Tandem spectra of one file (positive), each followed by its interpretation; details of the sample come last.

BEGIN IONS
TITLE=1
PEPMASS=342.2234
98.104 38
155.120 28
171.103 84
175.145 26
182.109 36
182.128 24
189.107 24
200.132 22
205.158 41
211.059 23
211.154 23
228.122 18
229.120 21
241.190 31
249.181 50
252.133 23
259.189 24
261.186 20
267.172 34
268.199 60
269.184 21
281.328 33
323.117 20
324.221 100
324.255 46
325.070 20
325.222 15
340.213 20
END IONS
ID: Best ion formula, uncertain: C18H32NO5+. This scan alone may not settle the call. Some main peaks are unassigned, so the spectrum may be mixed. RT 4.5 min.

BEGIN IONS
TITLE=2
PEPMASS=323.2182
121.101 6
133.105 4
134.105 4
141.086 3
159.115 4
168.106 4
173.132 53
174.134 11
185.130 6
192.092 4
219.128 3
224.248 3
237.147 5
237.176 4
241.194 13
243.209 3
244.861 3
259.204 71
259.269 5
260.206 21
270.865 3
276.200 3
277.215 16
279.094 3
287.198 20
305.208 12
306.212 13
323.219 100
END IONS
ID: Best ion formula, uncertain: C19H31O4+. Estimated probability 0.79. RT 4.8 min.
Peaks:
- 121.101 C9H13+
- 159.115 C12H15+
- 173.132 C13H17+
- 237.147 C14H21O3+ (C5H10O lost)
- 241.194 C18H25+ (CH6O4 lost)
- 243.209 C18H27+ (CH4O4 lost)
- 259.204 C18H27O+ (CH2O2 + H2O lost)
- 277.215 C18H29O2+ (CH2O2 lost)
- 287.198 C19H27O2+ (2 H2O lost)
- 305.208 C19H29O3+ (H2O lost)
- 323.219 C19H31O4+ (precursor)

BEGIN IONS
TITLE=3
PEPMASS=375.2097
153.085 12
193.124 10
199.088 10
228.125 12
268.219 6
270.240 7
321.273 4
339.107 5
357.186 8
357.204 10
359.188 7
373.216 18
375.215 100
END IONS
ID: Ion formula C20H32NaO5+; adduct and structure open. Another ion of the same compound would help confirm this. RT 4.5 min.

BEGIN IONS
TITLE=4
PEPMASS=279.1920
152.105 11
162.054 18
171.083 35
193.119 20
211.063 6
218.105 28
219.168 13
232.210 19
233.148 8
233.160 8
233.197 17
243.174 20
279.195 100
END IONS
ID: Best ion formula, uncertain: C17H27O3+. This scan alone may not settle the call. RT 4.5 min.

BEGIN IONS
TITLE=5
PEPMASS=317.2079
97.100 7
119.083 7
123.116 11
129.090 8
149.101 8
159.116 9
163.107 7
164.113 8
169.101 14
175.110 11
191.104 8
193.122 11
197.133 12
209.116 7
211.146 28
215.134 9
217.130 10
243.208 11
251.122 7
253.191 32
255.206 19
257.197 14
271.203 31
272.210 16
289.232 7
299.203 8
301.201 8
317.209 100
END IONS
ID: Best ion formula, uncertain: C20H29O3+. This scan alone may not settle the call. RT 4.5 min.

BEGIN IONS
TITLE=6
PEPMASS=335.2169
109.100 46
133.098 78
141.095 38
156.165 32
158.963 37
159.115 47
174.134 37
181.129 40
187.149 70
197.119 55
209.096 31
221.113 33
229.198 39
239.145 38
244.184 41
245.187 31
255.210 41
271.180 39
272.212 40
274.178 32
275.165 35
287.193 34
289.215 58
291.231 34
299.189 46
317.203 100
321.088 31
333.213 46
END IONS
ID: Candidate ion formulas, none certain: C15H31N2O6+ (49% of fragment height). If right, neutral C15H30N2O6, [M+H]+. Assuming C15H31N2O6+: peaks explained: 317.203 C15H29N2O5+, 291.231 C14H31N2O4+, 289.215 C14H29N2O4+, 287.193 C14H27N2O4+, 245.187 C12H25N2O3+, 221.113 C8H17N2O5+, 187.149 C14H19+, 159.115 C12H15+, 133.098 C5H13N2O2+, 109.100 C8H13+. RT 4.6 min.

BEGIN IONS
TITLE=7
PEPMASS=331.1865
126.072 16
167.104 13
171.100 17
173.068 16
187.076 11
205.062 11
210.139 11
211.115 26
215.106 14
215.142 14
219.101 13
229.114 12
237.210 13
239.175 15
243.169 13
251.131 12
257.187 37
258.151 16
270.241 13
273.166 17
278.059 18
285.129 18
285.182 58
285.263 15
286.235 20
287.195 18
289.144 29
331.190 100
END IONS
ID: Best ion formula, uncertain: C20H27O4+. This scan alone may not settle the call. RT 4.7 min.

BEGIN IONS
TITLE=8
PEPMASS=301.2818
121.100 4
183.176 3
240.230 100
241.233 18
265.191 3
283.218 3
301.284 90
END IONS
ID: Tentatively lauramidopropyl dimethylamine oxide, CCCCCCCCCCCC(=O)NCCC[N+](C)(C)[O-] or a related isomer (C17H36N2O2, [M+H]+). Class: Fatty Acyls. This scan alone may not settle the call. Estimated probability 0.68. RT 4.7 min.
Possible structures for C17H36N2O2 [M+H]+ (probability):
- 0.68 lauramidopropyl dimethylamine oxide, CCCCCCCCCCCC(=O)NCCC[N+](C)(C)[O-]
- 0.32 other
Peaks:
- 240.230 C15H30NO+ (C2H7NO lost)
- 301.284 C17H37N2O2+ (precursor)

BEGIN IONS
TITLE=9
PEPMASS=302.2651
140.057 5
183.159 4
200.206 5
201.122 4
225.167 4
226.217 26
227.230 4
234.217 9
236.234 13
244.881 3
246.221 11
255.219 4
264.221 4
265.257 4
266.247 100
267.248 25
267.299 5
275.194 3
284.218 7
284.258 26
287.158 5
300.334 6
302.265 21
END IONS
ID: Best ion formula, uncertain: C17H36NO3+. This scan alone may not settle the call. Estimated probability 0.68. RT 4.6 min.
Peaks:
- 226.217 C14H28NO+ (C3H8O2 lost)
- 236.234 C16H30N+ (CH6O3 lost)
- 266.247 C17H32NO+ (2 H2O lost)
- 284.258 C17H34NO2+ (H2O lost)
- 302.265 C17H36NO3+ (precursor)

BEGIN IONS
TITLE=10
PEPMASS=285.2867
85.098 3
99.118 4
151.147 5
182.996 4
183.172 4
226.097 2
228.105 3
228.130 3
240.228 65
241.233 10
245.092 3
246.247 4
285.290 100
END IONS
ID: Best ion formula, uncertain: C17H37N2O+. This scan alone may not settle the call. RT 4.7 min.

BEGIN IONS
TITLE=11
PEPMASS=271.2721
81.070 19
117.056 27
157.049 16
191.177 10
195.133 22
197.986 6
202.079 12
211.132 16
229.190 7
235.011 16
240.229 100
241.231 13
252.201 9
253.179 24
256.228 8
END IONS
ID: Best ion formula, uncertain: C16H35N2O+. This scan alone may not settle the call. RT 4.7 min.

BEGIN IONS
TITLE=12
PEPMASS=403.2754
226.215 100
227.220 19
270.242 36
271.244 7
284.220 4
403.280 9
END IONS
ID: Ion C20H39N2O6+, likely [M+H]+ of C20H38N2O6; structure open. This scan alone may not settle the call. Estimated probability 0.72. RT 4.5 min.
Possible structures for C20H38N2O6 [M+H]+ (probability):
- 0.21 CCCCCCCCCCCC(=O)N(CCO)CCN(CC(=O)O)CC(=O)O
- 0.05 CCCCCCCCCCCC(=O)NCCN(CCOCC(=O)O)CC(=O)O
- 0.74 other
Peaks:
- 226.215 C14H28NO+
- 270.242 C16H32NO2+
- 284.220 C16H30NO3+
- 403.280 C20H39N2O6+ (precursor)

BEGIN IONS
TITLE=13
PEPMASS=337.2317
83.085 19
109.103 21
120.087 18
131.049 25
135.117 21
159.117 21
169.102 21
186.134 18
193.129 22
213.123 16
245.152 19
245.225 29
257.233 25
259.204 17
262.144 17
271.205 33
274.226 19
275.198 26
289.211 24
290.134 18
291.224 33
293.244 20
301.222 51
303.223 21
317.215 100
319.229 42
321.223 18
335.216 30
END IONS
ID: Best ion formula, uncertain: C20H31O4+. What was isolated is the M+2 isotope of that ion. RT 4.8 min.

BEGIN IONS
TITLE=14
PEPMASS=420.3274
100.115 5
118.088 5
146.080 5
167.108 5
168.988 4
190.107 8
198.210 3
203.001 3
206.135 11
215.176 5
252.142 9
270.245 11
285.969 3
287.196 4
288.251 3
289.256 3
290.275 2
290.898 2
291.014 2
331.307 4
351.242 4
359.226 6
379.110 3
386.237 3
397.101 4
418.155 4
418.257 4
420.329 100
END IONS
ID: Fragments with one fitting formula: 146.080 C6H12NO3+, 118.088 C5H12NO2+. RT 4.7 min.

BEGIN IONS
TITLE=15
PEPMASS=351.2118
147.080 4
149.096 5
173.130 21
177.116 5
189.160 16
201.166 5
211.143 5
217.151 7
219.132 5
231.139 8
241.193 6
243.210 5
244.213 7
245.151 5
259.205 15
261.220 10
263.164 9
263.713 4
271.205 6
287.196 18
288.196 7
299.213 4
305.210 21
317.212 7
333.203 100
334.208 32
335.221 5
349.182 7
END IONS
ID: Ion C20H31O5+, likely [M+H]+ of C20H30O5; structure open. This scan alone may not settle the call. Estimated probability 0.74. RT 4.6 min.
Peaks:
- 147.080 C10H11O+
- 149.096 C10H13O+
- 173.130 C13H17+
- 201.166 C15H21+
- 231.139 C15H19O2+
- 241.193 C18H25+
- 243.210 C18H27+
- 245.151 C16H21O2+
- 259.205 C18H27O+ (C2H4O4 lost)
- 261.220 C18H29O+ (C2H2O4 lost)
- 263.164 C16H23O3+ (C4H8O2 lost)
- 271.205 C19H27O+ (CH4O4 lost)
- 305.210 C19H29O3+ (CH2O2 lost)
- 333.203 C20H29O4+ (H2O lost)

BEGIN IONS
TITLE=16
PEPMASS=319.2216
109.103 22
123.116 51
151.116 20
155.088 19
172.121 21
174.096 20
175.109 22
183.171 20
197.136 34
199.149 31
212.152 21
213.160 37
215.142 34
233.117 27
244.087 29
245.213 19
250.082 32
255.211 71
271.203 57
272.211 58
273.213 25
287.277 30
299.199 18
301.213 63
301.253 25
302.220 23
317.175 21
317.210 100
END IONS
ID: Best ion formula, uncertain: C20H29O3+. What was isolated is the M+2 isotope of that ion. RT 4.5 min.

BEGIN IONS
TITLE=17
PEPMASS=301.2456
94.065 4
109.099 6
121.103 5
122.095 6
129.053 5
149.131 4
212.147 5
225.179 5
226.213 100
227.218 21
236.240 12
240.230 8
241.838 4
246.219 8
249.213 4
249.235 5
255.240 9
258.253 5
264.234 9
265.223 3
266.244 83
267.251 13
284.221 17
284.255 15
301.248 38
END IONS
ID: Best ion formula, uncertain: C16H33N2O3+. This scan alone may not settle the call. Some main peaks are unassigned, so the spectrum may be mixed. RT 4.6 min.

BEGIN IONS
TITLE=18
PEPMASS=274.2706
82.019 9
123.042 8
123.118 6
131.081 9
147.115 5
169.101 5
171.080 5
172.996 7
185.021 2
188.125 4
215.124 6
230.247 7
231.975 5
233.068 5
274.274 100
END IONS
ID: Best ion formula, uncertain: C16H36NO2+. This scan alone may not settle the call. RT 4.7 min.

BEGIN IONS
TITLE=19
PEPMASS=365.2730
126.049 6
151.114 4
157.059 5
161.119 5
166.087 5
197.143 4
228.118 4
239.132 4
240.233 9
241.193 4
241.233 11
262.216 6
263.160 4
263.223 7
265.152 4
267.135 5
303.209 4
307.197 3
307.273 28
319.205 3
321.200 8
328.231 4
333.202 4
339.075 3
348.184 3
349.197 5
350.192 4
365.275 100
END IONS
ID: [M+Na]+ of C19H38N2O3: Lauramidopropyl betaine, CCCCCCCCCCCC(=O)NCCC[N+](C)(C)CC(=O)[O-], or an isomer much like it. This scan alone may not settle the call. Estimated probability 0.91. RT 4.6 min.
Possible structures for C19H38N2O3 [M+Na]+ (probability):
- 0.91 Lauramidopropyl betaine, CCCCCCCCCCCC(=O)NCCC[N+](C)(C)CC(=O)[O-]
- 0.09 other
Peaks:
- 166.087 C9H12NO2+
- 240.233 C15H30NO+
- 263.160 C14H24NaO3+
- 265.152 C12H22N2NaO3+
- 307.197 C15H28N2NaO3+ (C4H10 lost)
- 365.275 C19H38N2NaO3+ (precursor)

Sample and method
Organism or sample type: Homo sapiens
Acquired on: maXis
Preparation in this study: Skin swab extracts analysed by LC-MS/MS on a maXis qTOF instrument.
Sample: material: skin swab extract
Study: skin swabs
Keywords: skin swabs, lesions
